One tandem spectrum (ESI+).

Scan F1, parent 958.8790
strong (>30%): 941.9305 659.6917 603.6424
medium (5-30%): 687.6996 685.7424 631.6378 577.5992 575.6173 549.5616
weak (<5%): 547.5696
Composition C61H116NO6+; not identified further. This scan alone may not settle the call. RT = 1765 s

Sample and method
Source: Homo sapiens
MS platform: LTQ Orbitrap Velos
Preparation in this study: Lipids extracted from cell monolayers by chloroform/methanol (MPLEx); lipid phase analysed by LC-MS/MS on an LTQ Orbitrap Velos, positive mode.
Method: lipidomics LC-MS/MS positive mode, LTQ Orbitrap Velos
Time: 8 h
Extract: chloroform/methanol lipid phase (MPLEx)
Treatment: mock infection (no virus)
Material: hepatocarcinoma cell line cells
Data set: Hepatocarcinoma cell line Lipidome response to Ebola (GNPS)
